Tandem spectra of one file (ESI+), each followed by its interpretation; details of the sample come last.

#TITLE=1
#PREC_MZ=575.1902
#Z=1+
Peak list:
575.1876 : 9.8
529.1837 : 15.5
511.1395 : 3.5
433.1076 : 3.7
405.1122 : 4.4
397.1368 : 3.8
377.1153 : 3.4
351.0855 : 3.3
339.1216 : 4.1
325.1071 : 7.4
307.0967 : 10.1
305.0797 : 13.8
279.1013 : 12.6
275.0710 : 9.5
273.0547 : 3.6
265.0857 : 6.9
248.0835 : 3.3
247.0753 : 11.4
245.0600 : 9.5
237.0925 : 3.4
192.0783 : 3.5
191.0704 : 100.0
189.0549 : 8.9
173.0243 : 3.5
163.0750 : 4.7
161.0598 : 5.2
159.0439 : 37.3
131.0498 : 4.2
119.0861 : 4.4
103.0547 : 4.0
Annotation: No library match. Formula candidates: C27H32ClN4O8+ (94% of fragment height). Elutes at 4.8 min.

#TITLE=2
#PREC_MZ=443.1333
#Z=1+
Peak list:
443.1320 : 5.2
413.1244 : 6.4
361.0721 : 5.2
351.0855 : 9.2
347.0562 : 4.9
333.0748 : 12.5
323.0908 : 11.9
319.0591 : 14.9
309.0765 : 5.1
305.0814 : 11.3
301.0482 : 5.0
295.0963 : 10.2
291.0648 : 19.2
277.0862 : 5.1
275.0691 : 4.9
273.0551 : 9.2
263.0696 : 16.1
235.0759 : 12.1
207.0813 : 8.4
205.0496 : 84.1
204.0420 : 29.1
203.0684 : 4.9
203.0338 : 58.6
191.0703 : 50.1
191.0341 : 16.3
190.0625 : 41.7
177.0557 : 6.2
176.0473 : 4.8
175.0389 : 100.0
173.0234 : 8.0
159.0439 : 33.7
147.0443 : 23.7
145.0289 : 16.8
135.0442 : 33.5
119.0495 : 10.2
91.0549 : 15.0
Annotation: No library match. No confident formula. Mass differences fit C6H12O6 to 263.0696. By mass alone: 91.0549 C7H7+. Often a marker: 91.0549 (benzyl or tropylium); isomers are possible. Elutes at 4.8 min.

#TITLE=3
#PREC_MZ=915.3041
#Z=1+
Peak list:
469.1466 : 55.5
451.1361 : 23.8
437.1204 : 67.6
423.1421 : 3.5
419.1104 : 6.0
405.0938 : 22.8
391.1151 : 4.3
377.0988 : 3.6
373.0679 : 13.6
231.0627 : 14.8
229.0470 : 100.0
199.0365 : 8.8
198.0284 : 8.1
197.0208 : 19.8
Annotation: Ion formula probably C46H52NaO18+. Elutes at 4.8 min.
Fragment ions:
- m/z 197.0208 C10H6NaO3+
- m/z 199.0365 C10H8NaO3+
- m/z 229.0470 C11H10NaO4+
- m/z 231.0627 C11H12NaO4+
- m/z 373.0679 C20H14NaO6+
- m/z 391.1151 C21H20NaO6+
- m/z 405.0938 C21H18NaO7+
- m/z 419.1104 C22H20NaO7+
- m/z 437.1204 C22H22NaO8+
- m/z 451.1361 C23H24NaO8+
- m/z 469.1466 C23H26NaO9+

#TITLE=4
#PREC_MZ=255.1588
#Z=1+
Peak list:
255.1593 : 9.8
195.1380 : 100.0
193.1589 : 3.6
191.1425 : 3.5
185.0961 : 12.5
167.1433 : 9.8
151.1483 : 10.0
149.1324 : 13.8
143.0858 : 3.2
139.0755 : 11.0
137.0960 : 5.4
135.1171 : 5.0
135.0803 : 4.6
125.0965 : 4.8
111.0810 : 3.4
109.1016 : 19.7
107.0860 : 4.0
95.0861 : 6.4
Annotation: Ion C14H23O4+, likely [M+H]+ of C14H22O4; structure open. Elutes at 4.9 min.
Fragment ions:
- m/z 95.0861 C7H11+
- m/z 109.1016 C8H13+
- m/z 125.0965 C8H13O+
- m/z 135.0803 C9H11O+
- m/z 135.1171 C10H15+
- m/z 137.0960 C9H13O+
- m/z 139.0755 C8H11O2+
- m/z 149.1324 C11H17+
- m/z 151.1483 C11H19+
- m/z 167.1433 C11H19O+
- m/z 185.0961 C13H13O+
- m/z 195.1380 C12H19O2+
- m/z 255.1593 C14H23O4+ (precursor)

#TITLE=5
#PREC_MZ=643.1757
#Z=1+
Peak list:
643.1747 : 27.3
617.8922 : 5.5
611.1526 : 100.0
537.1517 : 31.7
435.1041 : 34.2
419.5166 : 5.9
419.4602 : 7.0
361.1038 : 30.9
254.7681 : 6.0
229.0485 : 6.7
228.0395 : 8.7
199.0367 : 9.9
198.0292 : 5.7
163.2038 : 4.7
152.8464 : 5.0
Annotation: Ion formula probably C33H32NaO12+. This scan alone may not settle the call. Elutes at 4.8 min.
Fragment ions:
- m/z 199.0367 C10H8NaO3+
- m/z 229.0485 C11H10NaO4+
- m/z 537.1517 C30H26NaO8+
- m/z 611.1526 C32H28NaO11+
- m/z 643.1747 C33H32NaO12+ (precursor)

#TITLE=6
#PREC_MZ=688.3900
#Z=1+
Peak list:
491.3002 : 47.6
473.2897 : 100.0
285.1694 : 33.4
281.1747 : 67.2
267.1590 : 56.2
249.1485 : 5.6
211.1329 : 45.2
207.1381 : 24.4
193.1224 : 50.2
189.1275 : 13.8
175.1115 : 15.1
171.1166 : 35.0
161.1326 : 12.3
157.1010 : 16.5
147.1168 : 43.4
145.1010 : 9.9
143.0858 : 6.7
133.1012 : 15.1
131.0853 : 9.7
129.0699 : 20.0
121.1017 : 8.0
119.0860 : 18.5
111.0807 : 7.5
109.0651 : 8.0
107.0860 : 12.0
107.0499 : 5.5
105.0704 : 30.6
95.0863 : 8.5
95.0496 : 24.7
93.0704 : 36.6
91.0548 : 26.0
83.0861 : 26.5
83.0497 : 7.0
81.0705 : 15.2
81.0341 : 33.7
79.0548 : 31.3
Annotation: Ion C34H58NO13+, likely [M+NH4]+ of C34H54O13; structure open. Elutes at 4.7 min.
Fragment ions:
- m/z 79.0548 C6H7+
- m/z 81.0341 C5H5O+
- m/z 81.0705 C6H9+
- m/z 83.0497 C5H7O+
- m/z 83.0861 C6H11+
- m/z 91.0548 C7H7+
- m/z 93.0704 C7H9+
- m/z 95.0496 C6H7O+
- m/z 95.0863 C7H11+
- m/z 105.0704 C8H9+
- m/z 107.0499 C7H7O+
- m/z 107.0860 C8H11+
- m/z 109.0651 C7H9O+
- m/z 111.0807 C7H11O+
- m/z 119.0860 C9H11+
- m/z 121.1017 C9H13+
- m/z 129.0699 C10H9+
- m/z 131.0853 C10H11+
- m/z 133.1012 C10H13+
- m/z 143.0858 C11H11+
- m/z 145.1010 C11H13+
- m/z 147.1168 C11H15+
- m/z 157.1010 C12H13+
- m/z 161.1326 C12H17+
- m/z 171.1166 C13H15+
- m/z 175.1115 C12H15O+
- m/z 189.1275 C13H17O+
- m/z 193.1224 C12H17O2+
- m/z 207.1381 C13H19O2+
- m/z 211.1329 C12H19O3+
- m/z 249.1485 C15H21O3+
- m/z 267.1590 C15H23O4+
- m/z 281.1747 C16H25O4+
- m/z 285.1694 C15H25O5+
- m/z 491.3002 C28H43O7+

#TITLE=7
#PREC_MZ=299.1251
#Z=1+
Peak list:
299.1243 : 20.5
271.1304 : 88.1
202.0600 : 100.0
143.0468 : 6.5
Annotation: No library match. Formula candidates: C11H24O7P+ (71% of fragment height); C16H20NaO4+ (76% of fragment height). Mass differences fit CO to 271.1304. Elutes at 4.9 min.

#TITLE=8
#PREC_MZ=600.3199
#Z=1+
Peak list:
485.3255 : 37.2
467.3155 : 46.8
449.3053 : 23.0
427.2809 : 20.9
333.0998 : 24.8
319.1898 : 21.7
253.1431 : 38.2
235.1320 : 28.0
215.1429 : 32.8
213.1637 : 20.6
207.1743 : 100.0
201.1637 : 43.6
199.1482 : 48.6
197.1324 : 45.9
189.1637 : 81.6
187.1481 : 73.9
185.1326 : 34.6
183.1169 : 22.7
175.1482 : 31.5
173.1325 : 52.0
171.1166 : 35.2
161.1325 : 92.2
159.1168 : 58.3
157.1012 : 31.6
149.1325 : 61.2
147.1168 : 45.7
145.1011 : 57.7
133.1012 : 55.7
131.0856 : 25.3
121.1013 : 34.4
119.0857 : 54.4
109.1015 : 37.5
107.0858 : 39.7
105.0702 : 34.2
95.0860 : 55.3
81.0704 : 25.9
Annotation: Ion C30H50NO9S+, likely [M+NH4]+ of C30H46O9S; structure open. Elutes at 4.9 min.
Fragment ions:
- m/z 81.0704 C6H9+
- m/z 95.0860 C7H11+
- m/z 105.0702 C8H9+
- m/z 107.0858 C8H11+
- m/z 109.1015 C8H13+
- m/z 119.0857 C9H11+
- m/z 121.1013 C9H13+
- m/z 131.0856 C10H11+
- m/z 133.1012 C10H13+
- m/z 145.1011 C11H13+
- m/z 147.1168 C11H15+
- m/z 149.1325 C11H17+
- m/z 157.1012 C12H13+
- m/z 159.1168 C12H15+
- m/z 161.1325 C12H17+
- m/z 171.1166 C13H15+
- m/z 173.1325 C13H17+
- m/z 175.1482 C13H19+
- m/z 183.1169 C14H15+
- m/z 185.1326 C14H17+
- m/z 187.1481 C14H19+
- m/z 189.1637 C14H21+
- m/z 197.1324 C15H17+
- m/z 199.1482 C15H19+
- m/z 201.1637 C15H21+
- m/z 207.1743 C14H23O+
- m/z 213.1637 C16H21+
- m/z 215.1429 C15H19O+
- m/z 253.1431 C14H21O4+
- m/z 333.0998 C14H21O7S+

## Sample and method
Organism: Stachytarpheta cayennensis
Instrument: Q Exactive
Material: plant
Latitude and longitude as deposited: 21.62 N, 158.02 W
Method: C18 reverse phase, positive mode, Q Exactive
Extract: methanol-water (4:1)
Study: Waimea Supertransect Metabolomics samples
